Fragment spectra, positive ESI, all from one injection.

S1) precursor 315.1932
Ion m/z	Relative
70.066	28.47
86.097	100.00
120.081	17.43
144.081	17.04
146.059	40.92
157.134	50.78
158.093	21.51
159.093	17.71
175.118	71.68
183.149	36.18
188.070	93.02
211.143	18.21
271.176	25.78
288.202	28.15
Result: Small ions: 157.134 C8H17N2O+, 86.097 C5H12N+. Commonly read as 86.097 (leucine or isoleucine immonium), though other structures fit. No confident formula. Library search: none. Retention 3.6 min.

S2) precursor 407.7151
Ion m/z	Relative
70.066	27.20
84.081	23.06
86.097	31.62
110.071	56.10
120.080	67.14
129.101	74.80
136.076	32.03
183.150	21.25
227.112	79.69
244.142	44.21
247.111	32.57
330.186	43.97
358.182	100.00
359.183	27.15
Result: Small ions: 136.076 C8H10NO+, 110.071 C5H8N3+, 86.097 C5H12N+, 84.081 C5H10N+. Commonly read as 136.076 (tyrosine immonium), 110.071 (histidine immonium), 86.097 (leucine or isoleucine immonium), though other structures fit. No confident formula. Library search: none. Retention 3.5 min.

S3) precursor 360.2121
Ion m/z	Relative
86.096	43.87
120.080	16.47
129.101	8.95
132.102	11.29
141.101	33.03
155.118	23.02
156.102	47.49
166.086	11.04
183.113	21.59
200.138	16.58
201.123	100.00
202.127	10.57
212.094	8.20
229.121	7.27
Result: Tentatively Asp-Leu-Ile, CCC(C)C(NC(=O)C(CC(C)C)NC(=O)C(N)CC(=O)O)C(=O)O or a related isomer (C16H29N3O6, [M+H]+). Retention 3.5 min.
Ranked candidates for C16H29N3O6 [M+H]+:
Asp-Ile-Ile, CCC(C)C(NC(=O)C(NC(=O)C(N)CC(=O)O)C(C)CC)C(=O)O: 11%
Asp-Leu-Ile, CCC(C)C(NC(=O)C(CC(C)C)NC(=O)C(N)CC(=O)O)C(=O)O: 8%
Asp-Leu-Leu, CC(C)CC(NC(=O)C(CC(C)C)NC(=O)C(N)CC(=O)O)C(=O)O: 7%
Asp-Ile-Leu, CCC(C)C(NC(=O)C(N)CC(=O)O)C(=O)NC(CC(C)C)C(=O)O: 7%
something else: 67%
Peaks:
86.096: C5H12N+
132.102: C6H14NO2+
141.101: C7H13N2O+
155.118: C8H15N2O+
156.102: C8H14NO2+
166.086: C9H12NO2+
183.113: C9H15N2O2+
200.138: C9H18N3O2+
201.123: C9H17N2O3+

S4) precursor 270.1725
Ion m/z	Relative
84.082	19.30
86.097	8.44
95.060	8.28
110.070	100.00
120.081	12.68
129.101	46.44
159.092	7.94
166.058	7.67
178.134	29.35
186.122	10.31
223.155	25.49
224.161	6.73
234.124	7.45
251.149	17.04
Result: Small ions: 110.070 C5H8N3+, 95.060 C5H7N2+, 86.097 C5H12N+. Commonly read as 110.070 (histidine immonium), though other structures fit. No confident formula. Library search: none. Retention 3.5 min.

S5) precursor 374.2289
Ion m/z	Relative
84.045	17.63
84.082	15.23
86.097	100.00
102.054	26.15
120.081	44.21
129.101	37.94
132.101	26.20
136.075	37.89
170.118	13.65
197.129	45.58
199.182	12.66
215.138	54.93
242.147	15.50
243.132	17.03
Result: Tentative composition C17H32N3O6+. Retention 3.6 min.
Peaks:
84.045: C4H6NO+
84.082: C5H10N+
86.097: C5H12N+
102.054: C4H8NO2+
136.075: C8H10NO+
170.118: C9H16NO2+
197.129: C10H17N2O2+
215.138: C10H19N2O3+

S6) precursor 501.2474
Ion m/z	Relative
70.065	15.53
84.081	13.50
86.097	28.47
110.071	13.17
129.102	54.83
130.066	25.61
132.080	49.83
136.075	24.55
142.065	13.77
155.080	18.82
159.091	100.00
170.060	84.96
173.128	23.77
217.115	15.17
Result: Small ions: 159.091 C10H11N2+, 142.065 C10H8N+, 132.080 C9H10N+, 130.066 C9H8N+, 86.097 C5H12N+, 84.081 C5H10N+, 70.065 C4H8N+. Commonly read as 159.091 (tryptophan immonium), 130.066 (indole methylene), 86.097 (leucine or isoleucine immonium), though other structures fit. No confident formula. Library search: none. Retention 3.5 min.

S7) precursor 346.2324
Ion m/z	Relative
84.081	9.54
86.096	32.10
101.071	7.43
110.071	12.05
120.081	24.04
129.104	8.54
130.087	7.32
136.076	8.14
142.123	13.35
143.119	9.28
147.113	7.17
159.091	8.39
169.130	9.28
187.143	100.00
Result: Ion C16H32N3O5+, likely [M+H]+ of C16H31N3O5; structure open. Retention 3.5 min.
Peaks:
84.081: C5H10N+
86.096: C5H12N+
101.071: C4H9N2O+
110.071: C5H8N3+
136.076: C8H10NO+
142.123: C8H16NO+
147.113: C6H15N2O2+
159.091: C10H11N2+
187.143: C9H19N2O2+

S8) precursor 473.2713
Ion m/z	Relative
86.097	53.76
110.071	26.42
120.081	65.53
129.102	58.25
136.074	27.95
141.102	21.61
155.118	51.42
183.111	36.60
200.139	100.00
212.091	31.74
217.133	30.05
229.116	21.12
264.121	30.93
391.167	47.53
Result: Small ions: 155.118 C8H15N2O+, 141.102 C7H13N2O+, 110.071 C5H8N3+, 86.097 C5H12N+. Commonly read as 110.071 (histidine immonium), 86.097 (leucine or isoleucine immonium), though other structures fit. No confident formula. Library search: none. Retention 3.6 min.

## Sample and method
Source given for the study: food metagenome
Instrument: maXis
Sample metadata: method: C18 RP-UHPLC, positive mode LC-MS/MS, Bruker maXis Impact; food description: tomato; extract: ethanol; material: Tomatoes_canned_low_sodium
Project: GFOP - Food - Plate22 grain complex
